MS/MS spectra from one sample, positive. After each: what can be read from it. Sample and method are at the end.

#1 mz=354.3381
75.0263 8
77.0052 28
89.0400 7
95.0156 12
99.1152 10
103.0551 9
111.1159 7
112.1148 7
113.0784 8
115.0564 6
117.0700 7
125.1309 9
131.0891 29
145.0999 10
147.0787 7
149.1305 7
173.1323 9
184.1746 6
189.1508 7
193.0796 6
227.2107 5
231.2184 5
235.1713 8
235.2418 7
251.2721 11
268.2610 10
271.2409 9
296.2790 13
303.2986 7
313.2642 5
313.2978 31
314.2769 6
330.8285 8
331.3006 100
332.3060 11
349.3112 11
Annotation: By mass alone: 117.0700 C9H9+, 111.1159 C8H15+. RT = 7.9 min

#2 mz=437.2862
83.0828 3
97.1014 2
98.9832 100
100.9833 2
116.9936 10
123.1170 3
131.0315 3
134.0848 2
169.1933 4
180.1256 2
248.0730 3
256.2005 3
267.1653 4
289.1920 2
329.8394 3
377.2653 5 C21H38NaO4+ loss of C2H4O2
379.2696 2
411.1957 3
420.0060 2
435.3101 13
437.2897 42 precursor
Annotation: Tentative composition C23H42NaO6+. This scan alone may not settle the call. RT = 7.5 min

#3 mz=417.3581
97.0622 5
120.0805 5
133.0861 7
180.9408 7
227.1955 8
231.9658 6
235.9159 5
282.2803 5
311.2938 100 C20H39O2+
312.2957 42
338.1975 7
401.2981 7
415.2328 6
415.2959 14
415.3346 6
Annotation: C24H49O5+; most likely C24H48O5 as [M+H]+. No structure assigned. Class: Fatty Acyls. This scan alone may not settle the call. RT = 8.3 min.
Possible structures for C24H48O5 [M+H]+ (probability): 2-[2-(2-hydroxyethoxy)ethoxy]ethyl octadecanoate, CCCCCCCCCCCCCCCCCC(=O)OCCOCCOCCO (30%) | 2-[2-(2-hydroxyethoxy)ethoxy]ethyl 16-methylheptadecanoate, CC(C)CCCCCCCCCCCCCCC(=O)OCCOCCOCCO (17%) | none of these (53%)

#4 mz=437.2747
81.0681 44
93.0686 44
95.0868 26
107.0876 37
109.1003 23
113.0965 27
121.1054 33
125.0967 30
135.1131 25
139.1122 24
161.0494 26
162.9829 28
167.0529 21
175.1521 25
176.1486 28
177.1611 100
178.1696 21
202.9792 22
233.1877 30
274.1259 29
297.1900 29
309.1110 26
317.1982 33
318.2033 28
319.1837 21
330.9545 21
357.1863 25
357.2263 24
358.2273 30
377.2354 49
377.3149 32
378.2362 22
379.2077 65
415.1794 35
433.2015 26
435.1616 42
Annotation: By mass alone: 139.1122 C9H15O+, 125.0967 C8H13O+, 113.0965 C7H13O+, 109.1003 C8H13+. RT = 5.8 min

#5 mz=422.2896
109.1013 13 C8H13+
119.0850 9 C9H11+
129.0711 9
131.0871 10
157.1119 10
183.1171 10 C14H15+
227.1452 12
227.2040 9
229.1620 9
254.1702 10
259.1104 11
291.2132 18
293.1827 10
294.2015 15
301.2160 11 C20H29O2+
305.2112 12 C19H29O3+
307.2109 13
309.1867 10
323.2429 18 C19H33NO3+•
332.9089 11
333.2263 16
351.2334 29 C24H31O2+ loss of H9NO3
352.2360 23
353.2425 17
363.1954 10
367.7452 9
369.2426 73 C24H33O3+ loss of 2 H2O + NH3
370.2459 43
375.1528 10
387.2542 60 C24H35O4+ loss of H2O + NH3
388.2563 12
405.2022 10
405.2635 100 C24H37O5+ loss of NH3
406.2620 17
419.1636 11
422.2863 41 precursor
Annotation: Tentative composition C24H40NO5+. This ion alone may not settle the call. RT = 5.0 min

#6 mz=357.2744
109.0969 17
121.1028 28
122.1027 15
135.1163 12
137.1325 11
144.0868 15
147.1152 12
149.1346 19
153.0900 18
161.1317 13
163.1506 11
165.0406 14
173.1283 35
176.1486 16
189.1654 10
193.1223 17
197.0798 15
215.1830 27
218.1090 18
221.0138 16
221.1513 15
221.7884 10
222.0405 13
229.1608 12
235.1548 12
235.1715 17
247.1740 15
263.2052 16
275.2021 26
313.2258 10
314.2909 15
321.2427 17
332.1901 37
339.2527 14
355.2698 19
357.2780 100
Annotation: By mass alone: 161.1317 C12H17+, 137.1325 C10H17+, 135.1163 C10H15+. RT = 5.5 min

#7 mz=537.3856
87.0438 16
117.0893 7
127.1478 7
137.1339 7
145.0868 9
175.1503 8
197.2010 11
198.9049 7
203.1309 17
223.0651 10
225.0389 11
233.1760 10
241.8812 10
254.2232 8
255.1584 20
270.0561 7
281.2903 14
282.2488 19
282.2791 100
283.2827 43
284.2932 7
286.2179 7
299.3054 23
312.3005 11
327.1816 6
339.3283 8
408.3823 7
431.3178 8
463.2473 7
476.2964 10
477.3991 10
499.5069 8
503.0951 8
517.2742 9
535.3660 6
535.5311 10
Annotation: By mass alone: 127.1478 C9H19+, 87.0438 C4H7O2+. RT = 8.7 min

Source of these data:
Organism: Homo sapiens
Acquired on: maXis
Study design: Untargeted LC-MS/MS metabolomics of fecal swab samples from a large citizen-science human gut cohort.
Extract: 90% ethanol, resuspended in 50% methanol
Clinical group: unhealthy (not otherwise specified)
Material: feces
Title: AmericanGut3K dataset
Tags: Fecal
